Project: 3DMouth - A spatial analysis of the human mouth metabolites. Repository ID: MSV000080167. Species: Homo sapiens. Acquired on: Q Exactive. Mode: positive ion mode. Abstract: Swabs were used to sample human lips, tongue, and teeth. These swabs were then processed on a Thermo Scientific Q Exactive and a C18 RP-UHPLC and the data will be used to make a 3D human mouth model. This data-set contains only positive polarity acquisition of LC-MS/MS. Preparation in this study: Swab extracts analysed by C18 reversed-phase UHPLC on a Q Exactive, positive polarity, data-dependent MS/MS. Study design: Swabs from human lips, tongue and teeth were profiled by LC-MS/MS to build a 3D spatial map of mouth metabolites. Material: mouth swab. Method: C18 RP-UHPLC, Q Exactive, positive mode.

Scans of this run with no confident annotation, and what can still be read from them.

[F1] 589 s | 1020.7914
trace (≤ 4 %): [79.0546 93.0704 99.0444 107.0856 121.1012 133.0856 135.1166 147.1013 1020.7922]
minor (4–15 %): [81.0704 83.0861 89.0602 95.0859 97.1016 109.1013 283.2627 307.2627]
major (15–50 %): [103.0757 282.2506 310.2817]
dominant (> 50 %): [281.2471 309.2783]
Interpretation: By mass alone: 95.0859 C7H11+, 89.0602 C4H9O2+, 83.0861 C6H11+, 81.0704 C6H9+. No confident formula. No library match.

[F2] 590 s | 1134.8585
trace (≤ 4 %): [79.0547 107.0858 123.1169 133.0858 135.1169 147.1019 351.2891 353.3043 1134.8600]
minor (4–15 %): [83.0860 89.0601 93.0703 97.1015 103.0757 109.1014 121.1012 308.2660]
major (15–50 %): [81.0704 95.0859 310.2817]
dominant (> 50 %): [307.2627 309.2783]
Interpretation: By mass alone: 109.1014 C8H13+, 95.0859 C7H11+, 89.0601 C4H9O2+, 81.0704 C6H9+. No confident formula. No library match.

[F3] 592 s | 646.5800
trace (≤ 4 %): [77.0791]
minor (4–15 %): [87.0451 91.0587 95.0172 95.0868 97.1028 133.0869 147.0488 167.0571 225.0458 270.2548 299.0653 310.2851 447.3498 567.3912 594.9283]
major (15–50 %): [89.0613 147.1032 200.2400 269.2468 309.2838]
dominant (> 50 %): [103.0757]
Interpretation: By mass alone: 89.0613 C4H9O2+, 87.0451 C4H7O2+. Possible markers: 89.0613 (polyethylene glycol unit). No confident formula. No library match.

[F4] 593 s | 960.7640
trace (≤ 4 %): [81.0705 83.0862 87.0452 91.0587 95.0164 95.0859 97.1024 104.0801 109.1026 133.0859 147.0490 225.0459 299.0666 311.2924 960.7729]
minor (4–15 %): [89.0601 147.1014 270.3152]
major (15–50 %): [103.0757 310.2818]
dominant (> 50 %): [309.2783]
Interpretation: [M+NH4]+ of C54H102O12; a weak lead is CCCCCCCCC=CCCCCCCCC(=O)OCCOCCOCCOCCOCCOCCOCCOCCOCCOC(=O)CCCCCCCC=CCCCCCCCC or something close to it.
Peak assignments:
- 103.0757 = C5H11O2+
- 147.1014 = C7H15O3+
- 270.3152 = C18H40N+
- 309.2783 = C20H37O2+
- 960.7729 = C54H106NO12+ precursor
Ranked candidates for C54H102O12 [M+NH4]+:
- CCCCCCCCC=CCCCCCCCC(=O)OCCOCCOCCOCCOCCOCCOCCOCCOCCOC(=O)CCCCCCCC=CCCCCCCCC 0.66
- other 0.34

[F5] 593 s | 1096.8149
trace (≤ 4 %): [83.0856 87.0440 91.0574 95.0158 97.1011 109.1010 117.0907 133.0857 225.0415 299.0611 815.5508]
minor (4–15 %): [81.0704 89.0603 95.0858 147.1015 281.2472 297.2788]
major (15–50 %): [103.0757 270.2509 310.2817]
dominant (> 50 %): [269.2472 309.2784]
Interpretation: By mass alone: 95.0858 C7H11+, 89.0603 C4H9O2+, 81.0704 C6H9+. No confident formula. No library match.

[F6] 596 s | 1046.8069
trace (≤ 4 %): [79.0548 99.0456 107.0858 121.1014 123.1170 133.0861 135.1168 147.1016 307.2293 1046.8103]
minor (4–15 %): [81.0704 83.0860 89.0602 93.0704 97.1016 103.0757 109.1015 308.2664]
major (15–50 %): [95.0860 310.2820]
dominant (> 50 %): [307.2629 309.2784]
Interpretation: By mass alone: 109.1015 C8H13+, 95.0860 C7H11+, 83.0860 C6H11+, 81.0704 C6H9+. No confident formula. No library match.

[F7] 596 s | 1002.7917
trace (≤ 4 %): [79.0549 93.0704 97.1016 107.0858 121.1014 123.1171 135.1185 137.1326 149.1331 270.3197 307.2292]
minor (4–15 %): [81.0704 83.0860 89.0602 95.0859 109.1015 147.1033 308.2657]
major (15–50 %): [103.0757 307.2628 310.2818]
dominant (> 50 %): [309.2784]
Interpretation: By mass alone: 109.1015 C8H13+, 95.0859 C7H11+, 89.0602 C4H9O2+, 83.0860 C6H11+, 81.0704 C6H9+. No confident formula. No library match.

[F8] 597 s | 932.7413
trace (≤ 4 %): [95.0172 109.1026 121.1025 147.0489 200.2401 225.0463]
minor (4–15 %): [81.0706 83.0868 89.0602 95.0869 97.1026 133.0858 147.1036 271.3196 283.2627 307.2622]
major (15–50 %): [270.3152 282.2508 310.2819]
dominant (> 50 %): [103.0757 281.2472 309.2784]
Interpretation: By mass alone: 95.0869 C7H11+, 89.0602 C4H9O2+, 81.0706 C6H9+. No confident formula. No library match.

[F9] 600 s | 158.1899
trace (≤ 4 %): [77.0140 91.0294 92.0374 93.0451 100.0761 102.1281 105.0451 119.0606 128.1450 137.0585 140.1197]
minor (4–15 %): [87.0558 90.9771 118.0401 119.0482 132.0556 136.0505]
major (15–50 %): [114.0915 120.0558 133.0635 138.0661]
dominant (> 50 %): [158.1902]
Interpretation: Mass differences fit C4H8 to 102.1281. By mass alone: 102.1281 C6H16N+. No confident formula. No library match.

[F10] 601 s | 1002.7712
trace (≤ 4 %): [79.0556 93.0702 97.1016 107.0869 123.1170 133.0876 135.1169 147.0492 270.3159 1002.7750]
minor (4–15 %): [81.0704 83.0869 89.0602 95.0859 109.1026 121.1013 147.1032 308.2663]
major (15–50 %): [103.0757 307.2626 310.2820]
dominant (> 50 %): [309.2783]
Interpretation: By mass alone: 109.1026 C8H13+, 95.0859 C7H11+, 89.0602 C4H9O2+, 83.0869 C6H11+, 81.0704 C6H9+. No confident formula. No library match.

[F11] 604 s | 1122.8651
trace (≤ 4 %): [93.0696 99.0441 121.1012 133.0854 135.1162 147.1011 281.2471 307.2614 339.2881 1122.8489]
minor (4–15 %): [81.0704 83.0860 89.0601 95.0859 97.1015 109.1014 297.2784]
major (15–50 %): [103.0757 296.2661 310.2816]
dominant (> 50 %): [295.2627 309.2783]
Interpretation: By mass alone: 95.0859 C7H11+, 89.0601 C4H9O2+, 83.0860 C6H11+, 81.0704 C6H9+. No confident formula. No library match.

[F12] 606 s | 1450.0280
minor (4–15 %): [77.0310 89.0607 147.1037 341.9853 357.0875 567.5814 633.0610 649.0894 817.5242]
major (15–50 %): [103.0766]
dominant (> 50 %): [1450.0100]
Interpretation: By mass alone: 103.0766 C5H11O2+, 89.0607 C4H9O2+. Possible markers: 89.0607 (polyethylene glycol unit). No confident formula. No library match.

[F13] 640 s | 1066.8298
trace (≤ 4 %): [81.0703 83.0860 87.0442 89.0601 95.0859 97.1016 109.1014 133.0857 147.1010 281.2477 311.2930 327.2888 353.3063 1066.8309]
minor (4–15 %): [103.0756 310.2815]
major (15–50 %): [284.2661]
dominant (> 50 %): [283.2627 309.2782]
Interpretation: C58H116NO15+; most likely C58H112O15 as [M+NH4]+. No structure assigned.
Peak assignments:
- 103.0756 = C5H11O2+
- 283.2627 = C18H35O2+
- 309.2782 = C20H37O2+
- 1066.8309 = C58H116NO15+ precursor
Ranked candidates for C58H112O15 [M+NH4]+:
- CCCCCCCCC=CCCCCCCCC(=O)OCCOCCOCCOCCOCCOCCOCCOCCOCCOCCOCCOCCOC(=O)CCCCCCCCCCCCCCC (in silico) 0.18
- other 0.82

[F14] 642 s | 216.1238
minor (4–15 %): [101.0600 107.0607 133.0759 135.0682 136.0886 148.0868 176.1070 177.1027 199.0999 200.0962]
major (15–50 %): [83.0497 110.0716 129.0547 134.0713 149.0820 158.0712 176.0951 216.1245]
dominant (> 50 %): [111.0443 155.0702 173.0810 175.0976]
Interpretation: Tentative composition C9H15N5Na+. Another ion of the same compound would help confirm this.
Peak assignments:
- 107.0607 = C6H7N2+
- 110.0716 = C5H8N3+
- 129.0547 = C7H8NNa+•
- 133.0759 = C8H9N2+
- 134.0713 = C7H8N3+
- 135.0682 = C6H7N4+
- 136.0886 = C7H10N3+
- 148.0868 = C8H10N3+
- 149.0820 = C7H9N4+
- 173.0810 = C7H10N4Na+
- 175.0976 = C9H11N4+
- 176.1070 = C9H12N4+•
- 216.1245 = C9H15N5Na+ precursor

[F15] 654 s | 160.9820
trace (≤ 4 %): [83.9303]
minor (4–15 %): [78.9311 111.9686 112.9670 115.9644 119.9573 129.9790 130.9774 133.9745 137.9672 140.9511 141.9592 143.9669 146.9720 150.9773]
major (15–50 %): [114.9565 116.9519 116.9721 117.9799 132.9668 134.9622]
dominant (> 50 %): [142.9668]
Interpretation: Reads as inorganic or metal-containing ion.

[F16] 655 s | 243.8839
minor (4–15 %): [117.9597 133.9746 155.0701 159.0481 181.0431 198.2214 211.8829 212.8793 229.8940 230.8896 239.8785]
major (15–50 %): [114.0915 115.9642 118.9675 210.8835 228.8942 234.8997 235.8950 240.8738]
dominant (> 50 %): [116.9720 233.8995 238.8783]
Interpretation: Reads as inorganic or metal-containing ion.

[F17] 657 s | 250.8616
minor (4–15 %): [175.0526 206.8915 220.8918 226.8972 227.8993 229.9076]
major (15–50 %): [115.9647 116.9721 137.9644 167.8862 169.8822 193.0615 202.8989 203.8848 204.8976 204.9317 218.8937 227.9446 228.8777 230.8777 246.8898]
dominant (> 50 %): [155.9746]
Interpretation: Reads as inorganic or metal-containing ion.

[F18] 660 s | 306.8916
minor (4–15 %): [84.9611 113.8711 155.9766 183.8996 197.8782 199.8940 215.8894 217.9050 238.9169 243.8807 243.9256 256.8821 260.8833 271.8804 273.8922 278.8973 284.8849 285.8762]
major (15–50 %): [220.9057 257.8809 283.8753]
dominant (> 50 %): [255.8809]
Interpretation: Reads as inorganic or metal-containing ion.

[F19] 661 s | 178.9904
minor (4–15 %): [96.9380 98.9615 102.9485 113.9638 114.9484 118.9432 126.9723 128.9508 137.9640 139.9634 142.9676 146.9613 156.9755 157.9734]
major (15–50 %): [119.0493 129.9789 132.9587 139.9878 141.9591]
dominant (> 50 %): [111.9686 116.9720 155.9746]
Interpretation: Reads as inorganic or metal-containing ion.

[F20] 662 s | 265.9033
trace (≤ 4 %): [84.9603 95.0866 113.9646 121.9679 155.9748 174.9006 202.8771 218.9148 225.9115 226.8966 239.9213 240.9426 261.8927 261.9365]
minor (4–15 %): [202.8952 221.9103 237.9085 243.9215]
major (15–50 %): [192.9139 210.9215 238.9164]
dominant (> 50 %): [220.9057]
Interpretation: Reads as inorganic or metal-containing ion. A better scan would help confirm this.

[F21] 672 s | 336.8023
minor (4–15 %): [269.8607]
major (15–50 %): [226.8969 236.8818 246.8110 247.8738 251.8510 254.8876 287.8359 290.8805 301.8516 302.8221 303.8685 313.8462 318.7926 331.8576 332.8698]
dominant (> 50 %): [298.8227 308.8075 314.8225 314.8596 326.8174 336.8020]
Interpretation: Reads as inorganic or metal-containing ion.

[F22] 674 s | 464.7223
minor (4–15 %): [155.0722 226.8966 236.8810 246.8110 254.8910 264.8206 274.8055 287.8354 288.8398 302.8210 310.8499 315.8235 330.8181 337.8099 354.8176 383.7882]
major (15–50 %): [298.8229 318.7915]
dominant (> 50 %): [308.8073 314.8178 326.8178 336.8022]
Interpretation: Reads as inorganic or metal-containing ion.
